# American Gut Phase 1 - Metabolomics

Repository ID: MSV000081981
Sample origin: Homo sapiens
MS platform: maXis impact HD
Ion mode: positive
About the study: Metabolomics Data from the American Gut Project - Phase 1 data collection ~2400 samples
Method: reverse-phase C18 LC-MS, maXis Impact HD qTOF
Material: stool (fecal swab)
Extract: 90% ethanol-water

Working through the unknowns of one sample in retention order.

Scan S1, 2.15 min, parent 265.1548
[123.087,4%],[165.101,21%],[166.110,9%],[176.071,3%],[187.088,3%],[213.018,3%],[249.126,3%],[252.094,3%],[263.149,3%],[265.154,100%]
Ion formula probably C14H21N2O3+.

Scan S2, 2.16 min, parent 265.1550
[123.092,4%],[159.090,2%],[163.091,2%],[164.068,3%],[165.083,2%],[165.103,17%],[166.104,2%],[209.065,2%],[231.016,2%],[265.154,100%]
Likely formula C14H20N2O3 ([M+H]+, ion C14H21N2O3+).
Peaks: 265.154 = precursor | 165.103 = C9H13N2O+ | 123.092 = C7H11N2+

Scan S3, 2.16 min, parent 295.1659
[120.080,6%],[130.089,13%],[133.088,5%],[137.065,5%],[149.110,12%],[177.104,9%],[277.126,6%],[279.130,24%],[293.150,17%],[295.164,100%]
Ion formula probably C15H23N2O4+. This scan alone may not settle the call.

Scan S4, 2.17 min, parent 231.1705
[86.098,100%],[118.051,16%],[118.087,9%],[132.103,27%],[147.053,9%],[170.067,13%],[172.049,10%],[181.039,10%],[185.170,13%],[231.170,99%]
Likely formula C11H22N2O3 ([M+H]+, ion C11H23N2O3+).

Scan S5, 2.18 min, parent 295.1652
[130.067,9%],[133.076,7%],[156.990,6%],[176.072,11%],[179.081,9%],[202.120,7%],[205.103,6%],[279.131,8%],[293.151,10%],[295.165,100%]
Ion formula probably C15H23N2O4+.

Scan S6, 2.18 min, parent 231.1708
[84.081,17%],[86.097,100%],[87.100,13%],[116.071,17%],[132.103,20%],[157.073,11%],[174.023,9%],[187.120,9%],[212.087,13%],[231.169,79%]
By mass alone: 84.081 C5H10N+. Possible markers: 84.081 (lysine or pipecolate immonium).

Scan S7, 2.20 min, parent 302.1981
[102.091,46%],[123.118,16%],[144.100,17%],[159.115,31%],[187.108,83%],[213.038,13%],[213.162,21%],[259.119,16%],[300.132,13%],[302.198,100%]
By mass alone: 102.091 C5H12NO+.

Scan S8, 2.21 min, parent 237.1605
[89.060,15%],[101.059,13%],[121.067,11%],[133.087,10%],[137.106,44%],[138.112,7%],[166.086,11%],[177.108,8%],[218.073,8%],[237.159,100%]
Ion formula probably C13H21N2O2+. This scan alone may not settle the call.

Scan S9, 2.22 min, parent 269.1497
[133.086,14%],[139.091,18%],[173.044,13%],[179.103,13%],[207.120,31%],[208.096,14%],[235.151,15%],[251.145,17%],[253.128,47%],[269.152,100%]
By mass alone: 133.086 C6H13O3+. Possible markers: 133.086 (polyethylene glycol unit).

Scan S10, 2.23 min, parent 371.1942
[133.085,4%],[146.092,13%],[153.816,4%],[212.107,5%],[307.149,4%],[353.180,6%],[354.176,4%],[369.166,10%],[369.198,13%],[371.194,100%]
By mass alone: 146.092 C5H12N3O2+.

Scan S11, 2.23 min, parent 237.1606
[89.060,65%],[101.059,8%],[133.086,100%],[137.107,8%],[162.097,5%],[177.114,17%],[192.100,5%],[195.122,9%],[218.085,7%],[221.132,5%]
Ion formula probably C13H21N2O2+. This scan alone may not settle the call.

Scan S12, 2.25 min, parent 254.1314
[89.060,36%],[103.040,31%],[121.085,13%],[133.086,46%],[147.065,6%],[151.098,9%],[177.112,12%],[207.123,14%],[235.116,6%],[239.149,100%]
Not annotated.

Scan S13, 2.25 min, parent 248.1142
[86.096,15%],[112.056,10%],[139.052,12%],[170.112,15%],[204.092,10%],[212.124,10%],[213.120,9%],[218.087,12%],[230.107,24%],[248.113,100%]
By mass alone: 86.096 C5H12N+. Possible markers: 86.096 (leucine or isoleucine immonium).

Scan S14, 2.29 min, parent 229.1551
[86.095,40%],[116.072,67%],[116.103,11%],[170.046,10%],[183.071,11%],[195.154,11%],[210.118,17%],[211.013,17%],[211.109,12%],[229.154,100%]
The ion is C11H21N2O3+. This scan alone may not settle the call.

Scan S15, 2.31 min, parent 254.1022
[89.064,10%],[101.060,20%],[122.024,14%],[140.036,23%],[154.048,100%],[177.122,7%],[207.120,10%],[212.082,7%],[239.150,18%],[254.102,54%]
The ion is C12H16NO5+. This scan alone may not settle the call.

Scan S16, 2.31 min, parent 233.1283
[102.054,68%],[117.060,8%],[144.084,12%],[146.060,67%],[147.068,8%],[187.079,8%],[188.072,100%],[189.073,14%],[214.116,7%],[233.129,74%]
Likely formula C13H16N2O2 ([M+H]+, ion C13H17N2O2+). This scan alone may not settle the call.
Structure candidates for C13H16N2O2 [M+H]+, most likely first: 0.48 2-(dimethylamino)-3-(1H-indol-3-yl)propanoic acid, CN(C)C(Cc1c[nH]c2ccccc12)C(=O)O | 0.52 other
Peaks: 233.129 = precursor | 146.060 = C9H8NO+ (C4H9NO lost) | 102.054 = C4H8NO2+

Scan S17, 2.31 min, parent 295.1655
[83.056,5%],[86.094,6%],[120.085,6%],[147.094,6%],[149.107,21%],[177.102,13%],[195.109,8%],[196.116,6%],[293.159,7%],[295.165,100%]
The ion is C15H23N2O4+. This scan alone may not settle the call.

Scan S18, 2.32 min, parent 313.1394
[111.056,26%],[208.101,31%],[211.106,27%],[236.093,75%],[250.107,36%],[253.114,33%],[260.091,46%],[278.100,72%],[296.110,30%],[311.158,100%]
Ion formula probably C14H21N2O6+.

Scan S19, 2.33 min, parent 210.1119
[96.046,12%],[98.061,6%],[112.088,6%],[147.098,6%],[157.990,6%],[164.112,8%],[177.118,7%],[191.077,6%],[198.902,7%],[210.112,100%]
Ion formula probably C11H16NO3+. This scan alone may not settle the call.

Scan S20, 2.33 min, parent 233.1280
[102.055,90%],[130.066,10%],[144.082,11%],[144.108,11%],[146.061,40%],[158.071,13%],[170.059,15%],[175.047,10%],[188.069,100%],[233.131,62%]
Mass differences fit C2H7N to 188.069. By mass alone: 130.066 C9H8N+, 102.055 C4H8NO2+.

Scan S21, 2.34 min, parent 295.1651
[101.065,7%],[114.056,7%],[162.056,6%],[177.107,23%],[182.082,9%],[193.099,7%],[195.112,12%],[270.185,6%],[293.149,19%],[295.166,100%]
The ion is C15H23N2O4+. This scan alone may not settle the call.

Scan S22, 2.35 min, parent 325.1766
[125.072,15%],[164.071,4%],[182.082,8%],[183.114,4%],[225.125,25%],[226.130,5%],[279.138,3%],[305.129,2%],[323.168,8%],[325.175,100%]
Ion formula probably C16H25N2O5+. This scan alone may not settle the call.

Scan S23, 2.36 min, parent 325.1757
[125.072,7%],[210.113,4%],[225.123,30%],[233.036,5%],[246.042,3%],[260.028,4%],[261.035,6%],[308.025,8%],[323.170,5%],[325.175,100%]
Ion formula probably C16H25N2O5+.
Peaks: 325.175 = precursor | 225.123 = C11H17N2O3+ | 210.113 = C11H16NO3+

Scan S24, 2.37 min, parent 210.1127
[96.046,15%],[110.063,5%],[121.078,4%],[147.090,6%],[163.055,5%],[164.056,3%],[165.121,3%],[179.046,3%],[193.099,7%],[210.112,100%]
Ion formula probably C11H16NO3+.

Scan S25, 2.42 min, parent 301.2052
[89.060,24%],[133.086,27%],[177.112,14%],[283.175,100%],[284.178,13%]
By mass alone: 89.060 C4H9O2+. Possible markers: 89.060 (polyethylene glycol unit).

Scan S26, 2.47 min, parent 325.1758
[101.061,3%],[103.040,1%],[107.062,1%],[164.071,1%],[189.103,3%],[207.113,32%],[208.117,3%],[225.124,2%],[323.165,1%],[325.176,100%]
Likely formula C16H24N2O5 ([M+H]+, ion C16H25N2O5+). This scan alone may not settle the call.
Peaks: 325.176 = precursor | 225.124 = C11H17N2O3+ | 207.113 = C11H15N2O2+ | 189.103 = C11H13N2O+ | 101.061 = C5H9O2+

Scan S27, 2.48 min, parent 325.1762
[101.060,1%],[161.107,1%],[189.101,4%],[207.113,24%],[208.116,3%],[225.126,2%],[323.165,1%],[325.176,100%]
Tentative formulas, best first: C16H25N2O5+, score 0.18.

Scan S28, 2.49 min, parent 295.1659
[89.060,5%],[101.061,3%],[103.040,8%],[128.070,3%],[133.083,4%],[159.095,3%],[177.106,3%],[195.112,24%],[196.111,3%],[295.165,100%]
Likely formula C15H22N2O4 ([M+H]+, ion C15H23N2O4+). This scan alone may not settle the call.
Peaks: 195.112 = C10H15N2O2+ | 103.040 = C4H7O3+

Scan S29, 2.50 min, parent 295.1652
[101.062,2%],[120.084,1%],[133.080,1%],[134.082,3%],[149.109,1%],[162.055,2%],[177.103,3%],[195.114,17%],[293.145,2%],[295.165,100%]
Likely formula C15H22N2O4 ([M+H]+, ion C15H23N2O4+).

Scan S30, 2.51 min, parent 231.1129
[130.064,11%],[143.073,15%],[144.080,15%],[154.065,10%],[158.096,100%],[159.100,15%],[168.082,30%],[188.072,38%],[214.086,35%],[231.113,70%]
[M+H]+ of C13H14N2O2, probably Tetrahydroharman-3-carboxylic acid, CC1NC(C(=O)O)Cc2c1[nH]c1ccccc21. Class: Harmala alkaloids.
Structure candidates for C13H14N2O2 [M+H]+, most likely first: 0.73 Tetrahydroharman-3-carboxylic acid, CC1NC(C(=O)O)Cc2c1[nH]c1ccccc21 | 0.27 other
Peaks: 231.113 = precursor | 214.086 = C13H12NO2+ (NH3 lost) | 168.082 = C12H10N+ (CH5NO2 lost) | 158.096 = C11H12N+ (C2H3NO2 lost) | 154.065 = C11H8N+ (C2H7NO2 lost) | 143.073 = C10H9N+• | 130.064 = C9H8N+ indolylmethyl (quinolinium)

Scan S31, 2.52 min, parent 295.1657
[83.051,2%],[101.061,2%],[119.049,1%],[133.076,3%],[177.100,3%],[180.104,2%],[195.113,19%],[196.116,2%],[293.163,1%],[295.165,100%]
Likely formula C15H22N2O4 ([M+H]+, ion C15H23N2O4+). This scan alone may not settle the call.
Peaks: 295.165 = precursor | 195.113 = C10H15N2O2+ | 133.076 = C8H9N2+ | 119.049 = C8H7O+ | 101.061 = C5H9O2+

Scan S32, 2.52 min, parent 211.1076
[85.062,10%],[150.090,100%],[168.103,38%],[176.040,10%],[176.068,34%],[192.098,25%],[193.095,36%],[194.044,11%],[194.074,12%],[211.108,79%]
The ion is C10H15N2O3+. This scan alone may not settle the call.

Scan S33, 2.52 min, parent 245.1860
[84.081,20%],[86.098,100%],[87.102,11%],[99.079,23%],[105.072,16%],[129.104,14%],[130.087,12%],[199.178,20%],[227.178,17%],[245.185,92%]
The ion is C12H25N2O3+.

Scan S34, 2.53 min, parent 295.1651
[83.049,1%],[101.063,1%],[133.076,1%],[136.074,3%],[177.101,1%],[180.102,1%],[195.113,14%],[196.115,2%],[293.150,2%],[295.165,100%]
Ion formula probably C15H23N2O4+.
Peaks: 295.165 = precursor | 195.113 = C10H15N2O2+ | 180.102 = C10H14NO2+ | 133.076 = C8H9N2+ | 83.049 = C5H7O+
